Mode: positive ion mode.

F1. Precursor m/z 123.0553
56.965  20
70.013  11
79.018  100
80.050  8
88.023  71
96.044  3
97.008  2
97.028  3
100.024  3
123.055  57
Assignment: C6H7N2O+; most likely C6H6N2O as [M+H]+. No structure assigned. Retention 0.1 min.

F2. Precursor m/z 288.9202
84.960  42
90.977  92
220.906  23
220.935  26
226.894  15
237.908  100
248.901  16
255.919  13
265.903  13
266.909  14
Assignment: Reads as inorganic or metal-containing ion. Retention 0.1 min.

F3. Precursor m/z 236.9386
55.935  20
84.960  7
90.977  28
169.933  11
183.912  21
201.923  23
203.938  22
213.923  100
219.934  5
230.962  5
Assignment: Reads as inorganic or metal-containing ion. Retention 0.1 min.

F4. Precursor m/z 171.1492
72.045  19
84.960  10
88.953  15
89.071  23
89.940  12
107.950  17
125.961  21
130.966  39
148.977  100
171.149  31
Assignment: Best ion formula, uncertain: C9H19N2O+. Much of the strong signal is not assigned to this ion. Retention 0.2 min.

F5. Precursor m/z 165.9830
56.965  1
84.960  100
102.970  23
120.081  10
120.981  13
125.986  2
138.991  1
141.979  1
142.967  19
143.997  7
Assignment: Reads as inorganic or metal-containing ion. Retention 0.2 min.

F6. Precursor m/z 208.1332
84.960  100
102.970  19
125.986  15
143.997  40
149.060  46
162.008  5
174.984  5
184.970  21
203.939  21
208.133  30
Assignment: Best ion formula, uncertain: C12H18NO2+. Much of the strong signal is not assigned to this ion. Retention 0.2 min.

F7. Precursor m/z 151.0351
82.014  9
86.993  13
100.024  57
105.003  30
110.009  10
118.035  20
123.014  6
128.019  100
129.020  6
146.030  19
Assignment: Probably not a sample metabolite as such: magnesium adduct ion, MgC5H7N2O2+. Retention 0.2 min.

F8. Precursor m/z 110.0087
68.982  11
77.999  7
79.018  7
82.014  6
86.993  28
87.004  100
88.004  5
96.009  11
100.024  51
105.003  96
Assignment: Probably not a sample metabolite as such: magnesium adduct ion, MgC3H4NO2+. Retention 0.2 min.

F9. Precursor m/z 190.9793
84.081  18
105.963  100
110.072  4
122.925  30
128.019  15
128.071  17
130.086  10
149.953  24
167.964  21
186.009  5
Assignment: Reads as inorganic or metal-containing ion. Retention 0.2 min.

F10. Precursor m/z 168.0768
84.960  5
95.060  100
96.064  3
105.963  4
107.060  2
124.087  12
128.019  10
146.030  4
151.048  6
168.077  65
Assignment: Likely Spinacine, O=C(O)C1Cc2[nH]cnc2CN1 (C7H9N3O2, [M+H]+). Likely class: Carboxylic acids and derivatives. This scan alone may not settle the call. Retention 0.2 min.
Candidates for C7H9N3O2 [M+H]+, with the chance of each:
Spinacine, O=C(O)C1Cc2[nH]cnc2CN1, p=0.80
none of these, p=0.20
Peaks:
168.077 = C7H10N3O2+ precursor
124.087 = C6H10N3+ (loss of CO2)
95.060 = C5H7N2+ (loss of C2H3NO2)

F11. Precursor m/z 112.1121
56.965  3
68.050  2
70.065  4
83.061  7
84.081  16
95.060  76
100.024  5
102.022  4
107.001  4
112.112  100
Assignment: Composition C7H14N+; not identified further. May be an in-source fragment. Retention 0.2 min.

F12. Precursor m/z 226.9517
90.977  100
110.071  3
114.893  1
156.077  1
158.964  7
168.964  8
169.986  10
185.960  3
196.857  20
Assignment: Reads as inorganic or metal-containing ion. Retention 0.2 min.

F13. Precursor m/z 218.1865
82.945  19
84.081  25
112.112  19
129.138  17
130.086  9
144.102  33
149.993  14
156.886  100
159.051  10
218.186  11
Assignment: C10H24N3O2+; most likely C10H23N3O2 as [M+H]+. No structure assigned. Much of the strong signal is not assigned to this ion. Retention 0.2 min.

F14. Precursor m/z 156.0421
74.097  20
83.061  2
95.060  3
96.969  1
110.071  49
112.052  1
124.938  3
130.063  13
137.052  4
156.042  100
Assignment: Reads as inorganic or metal-containing ion. This scan alone may not settle the call. Retention 0.2 min.

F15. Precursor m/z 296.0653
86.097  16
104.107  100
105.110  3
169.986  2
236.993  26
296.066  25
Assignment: Likely Glycero-3-phosphocholine, C[N+](C)(C)CCOP(=O)([O-])OCC(O)CO (C8H20NO6P, [M+K]+). Likely class: Glycerophospholipids. Retention 0.2 min.
Candidates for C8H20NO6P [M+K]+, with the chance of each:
Glycero-3-phosphocholine, C[N+](C)(C)CCOP(=O)([O-])OCC(O)CO, p=0.87
none of these, p=0.13
Peaks:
296.066 = C8H20KNO6P+ precursor
236.993 = C5H11KO6P+ from *CCOP(=O)([O-])OCC(O)CO
104.107 = C5H14NO+ choline
86.097 = C5H12N+

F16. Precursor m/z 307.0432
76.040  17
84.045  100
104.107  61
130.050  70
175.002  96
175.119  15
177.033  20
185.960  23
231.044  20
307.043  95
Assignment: Precursor loses C5H8O4 to 175.002. Fragments with one fitting formula: 130.050 C5H8NO3+, 104.107 C5H14NO+, 84.045 C4H6NO+, 76.040 C2H6NO2+. Retention 0.3 min.

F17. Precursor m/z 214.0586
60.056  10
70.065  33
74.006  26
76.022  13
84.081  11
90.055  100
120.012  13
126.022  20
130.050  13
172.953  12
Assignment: Best ion formula, uncertain: C6H13KN3O3+. This scan alone may not settle the call. Retention 0.3 min.
Candidates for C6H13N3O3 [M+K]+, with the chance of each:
Citrulline, NC(=O)NCCCC(N)C(=O)O, p=0.18
none of these, p=0.82
Peaks:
130.050 = C5H8NO3+ (loss of CH5KN2)
90.055 = C3H8NO2+
84.081 = C5H10N+
70.065 = C4H8N+

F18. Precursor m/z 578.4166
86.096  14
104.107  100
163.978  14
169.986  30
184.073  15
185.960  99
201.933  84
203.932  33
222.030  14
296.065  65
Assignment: Fragments with one fitting formula: 104.107 C5H14NO+, 86.096 C5H12N+. Retention 0.3 min.

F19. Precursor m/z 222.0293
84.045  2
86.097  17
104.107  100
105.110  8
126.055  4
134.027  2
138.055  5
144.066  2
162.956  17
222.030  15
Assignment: Likely Phosphocholine, C[N+](C)(C)CCOP(=O)([O-])O (C5H14NO4P, [M+K]+). Likely class: Organic phosphoric acids and derivatives. Retention 0.3 min.
Candidates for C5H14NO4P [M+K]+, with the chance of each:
Phosphocholine, C[N+](C)(C)CCOP(=O)([O-])O, p=0.78
none of these, p=0.22
Peaks:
222.030 = C5H14KNO4P+ precursor
162.956 = C2H5KO4P+ (loss of C3H9N)
104.107 = C5H14NO+ choline
86.097 = C5H12N+

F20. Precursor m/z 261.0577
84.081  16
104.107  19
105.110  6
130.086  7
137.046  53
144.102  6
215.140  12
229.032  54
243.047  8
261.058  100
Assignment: Precursor loses H2O to 243.047, CH4O to 229.032. Fragments with one fitting formula: 137.046 C5H5N4O+. Retention 0.3 min.

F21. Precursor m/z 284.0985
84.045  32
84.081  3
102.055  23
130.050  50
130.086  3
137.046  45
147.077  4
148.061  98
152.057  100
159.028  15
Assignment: Best ion formula, uncertain: C10H14N5O5+. This scan alone may not settle the call. Retention 0.3 min.
Candidates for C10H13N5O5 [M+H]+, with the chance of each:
Crotonoside, Nc1nc(O)nc2c1ncn2C1OC(CO)C(O)C1O, p=0.10
Guanosine, Nc1nc2c(ncn2C2OC(CO)C(O)C2O)c(=O)[nH]1, p=0.04
7-beta-Ribofuranosylguanine, Nc1nc2ncn(C3OC(CO)C(O)C3O)c2c(=O)[nH]1, p=0.04
none of these, p=0.82
Peaks:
159.028 = C4H5N3O4+•
152.057 = C5H6N5O+
148.061 = C5H10NO4+
147.077 = C5H11N2O3+
137.046 = C5H5N4O+
130.050 = C5H8NO3+
102.055 = C4H8NO2+
84.045 = C4H6NO+

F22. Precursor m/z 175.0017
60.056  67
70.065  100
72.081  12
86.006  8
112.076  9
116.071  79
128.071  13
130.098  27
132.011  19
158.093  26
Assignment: Unknown. Retention 0.3 min.

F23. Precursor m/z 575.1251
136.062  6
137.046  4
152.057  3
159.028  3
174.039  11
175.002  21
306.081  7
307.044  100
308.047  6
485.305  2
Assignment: Fragments with one fitting formula: 136.062 C5H6N5+. Formula candidates: C16H29N6O13P2+ (score 0.09, explains 96%). Retention 0.4 min.

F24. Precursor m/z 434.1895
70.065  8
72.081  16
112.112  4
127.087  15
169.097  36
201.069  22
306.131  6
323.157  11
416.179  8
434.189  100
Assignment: C17H32N5O4S2+; most likely C17H31N5O4S2 as [M+H]+. No structure assigned. Likely class: Carboxylic acids and derivatives. Retention 0.4 min.
Peaks:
434.189 = C17H32N5O4S2+ precursor
416.179 = C17H30N5O3S2+ (loss of H2O)
323.157 = C12H27N4O2S2+
306.131 = C12H24N3O2S2+
169.097 = C8H13N2O2+
127.087 = C6H11N2O+
112.112 = C7H14N+
72.081 = C4H10N+
70.065 = C4H8N+

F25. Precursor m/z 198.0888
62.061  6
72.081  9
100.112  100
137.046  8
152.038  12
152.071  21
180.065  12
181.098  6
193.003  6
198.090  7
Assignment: Composition C6H17NO4P+; not identified further. This scan alone may not settle the call. Retention 0.4 min.
Candidates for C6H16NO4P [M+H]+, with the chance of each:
2-[hydroxy(methoxy)phosphoryl]oxyethyl-trimethylazanium, COP(=O)([O-])OCC[N+](C)(C)C, p=0.30
none of these, p=0.70
Peaks:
198.090 = C6H17NO4P+ precursor
100.112 = C6H14N+ (loss of H3PO4)
72.081 = C4H10N+
62.061 = C2H8NO+

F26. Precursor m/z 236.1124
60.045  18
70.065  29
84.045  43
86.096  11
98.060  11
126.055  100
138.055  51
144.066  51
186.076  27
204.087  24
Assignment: Likely Methyl 2-acetamido-2-deoxy-glucopyranoside, COC1OC(CO)C(O)C(O)C1NC(C)=O or a close isomer (C9H17NO6, [M+H]+). Likely class: Organooxygen compounds. Retention 0.4 min.
Candidates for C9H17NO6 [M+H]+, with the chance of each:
Methyl 2-acetamido-2-deoxy-glucopyranoside, COC1OC(CO)C(O)C(O)C1NC(C)=O, p=0.28
COC1OC(CO)C(O)C(NC(C)=O)C1O, p=0.04
COC1OC(C(O)CO)C(O)C1NC(C)=O, p=0.03
none of these, p=0.65
Peaks:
204.087 = C8H14NO5+ (loss of CH4O)
186.076 = C8H12NO4+ (loss of CH6O2)
144.066 = C6H10NO3+ (loss of C3H8O3)
138.055 = C7H8NO2+ (loss of C2H10O4)
126.055 = C6H8NO2+
98.060 = C5H8NO+
86.096 = C5H12N+
84.045 = C4H6NO+
70.065 = C4H8N+
60.045 = C2H6NO+

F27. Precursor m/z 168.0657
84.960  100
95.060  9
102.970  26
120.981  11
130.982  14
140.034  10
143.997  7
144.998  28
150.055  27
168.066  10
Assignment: Best ion formula, uncertain: C8H10NO3+. May be an in-source fragment. Much of the strong signal is not assigned to this ion. Retention 0.4 min.

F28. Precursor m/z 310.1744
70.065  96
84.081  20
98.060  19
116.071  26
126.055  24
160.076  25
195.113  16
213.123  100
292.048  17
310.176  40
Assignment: Likely Pro-Pro-Pro, O=C(O)C1CCCN1C(=O)C1CCCN1C(=O)C1CCCN1 or a close isomer (C15H23N3O4, [M+H]+). Likely class: Polypeptides. Retention 0.4 min.
Candidates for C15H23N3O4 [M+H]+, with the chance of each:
Pro-Pro-Pro, O=C(O)C1CCCN1C(=O)C1CCCN1C(=O)C1CCCN1, p=0.74
none of these, p=0.26
Peaks:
310.176 = C15H24N3O4+ precursor
213.123 = C10H17N2O3+ (loss of C5H7NO)
195.113 = C10H15N2O2+
160.076 = C10H10NO+
126.055 = C6H8NO2+
116.071 = C5H10NO2+
98.060 = C5H8NO+
84.081 = C5H10N+
70.065 = C4H8N+

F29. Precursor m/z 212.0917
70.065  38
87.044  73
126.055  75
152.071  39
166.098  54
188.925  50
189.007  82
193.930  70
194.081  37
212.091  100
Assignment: C10H14NO4+; most likely C10H13NO4 as [M+H]+. No structure assigned. Retention 0.4 min.

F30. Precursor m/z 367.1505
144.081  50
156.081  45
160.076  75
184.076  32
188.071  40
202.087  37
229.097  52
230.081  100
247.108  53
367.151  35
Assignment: Formula candidates: C17H23N2O7+ (score 0.84, explains 96%). Top candidate: [M+H]+ of C17H22N2O7. Assuming C17H23N2O7+: fragments: 247.108 C13H15N2O3+, 230.081 C13H12NO3+, 229.097 C13H13N2O2+, 202.087 C12H12NO2+, 188.071 C11H10NO2+, 184.076 C12H10NO+, 160.076 C10H10NO+, 156.081 C11H10N+, 144.081 C10H10N+. Retention 0.4 min.

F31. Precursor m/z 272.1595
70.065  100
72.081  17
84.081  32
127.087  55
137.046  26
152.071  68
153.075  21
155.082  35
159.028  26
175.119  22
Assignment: C12H22N3O4+; most likely C12H21N3O4 as [M+H]+. No structure assigned. This scan alone may not settle the call. Retention 0.5 min.
Peaks:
159.028 = C4H5N3O4+•
155.082 = C7H11N2O2+
152.071 = C8H10NO2+
127.087 = C6H11N2O+
84.081 = C5H10N+
72.081 = C4H10N+
70.065 = C4H8N+

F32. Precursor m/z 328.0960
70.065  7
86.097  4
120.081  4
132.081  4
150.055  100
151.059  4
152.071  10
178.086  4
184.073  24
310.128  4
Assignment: Formula candidates: C13H18N3O5S+ (score 0.72, explains 89%). Top candidate: [M+H]+ of C13H17N3O5S. Assuming C13H18N3O5S+: fragment formulas: 152.071 C8H10NO2+, 150.055 C8H8NO2+, 132.081 C9H10N+, 70.065 C4H8N+. Retention 0.5 min.

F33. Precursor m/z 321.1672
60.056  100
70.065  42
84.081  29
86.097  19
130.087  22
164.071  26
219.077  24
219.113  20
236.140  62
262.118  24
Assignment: Fragments with one fitting formula: 130.087 C6H12NO2+, 86.097 C5H12N+, 84.081 C5H10N+, 70.065 C4H8N+. Retention 0.5 min.

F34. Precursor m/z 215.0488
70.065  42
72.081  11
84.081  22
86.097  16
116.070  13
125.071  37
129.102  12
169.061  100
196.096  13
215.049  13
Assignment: Best ion formula, uncertain: C8H11N2O3S+. This spectrum alone may not be enough to confirm it. Retention 0.5 min.
Peaks:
215.049 = C8H11N2O3S+ precursor
169.061 = C7H9N2O3+ (loss of CH2S)
125.071 = C6H9N2O+ (loss of C2H2O2S)
116.070 = C5H10NO2+ (loss of C3HNOS)
84.081 = C5H10N+
70.065 = C4H8N+
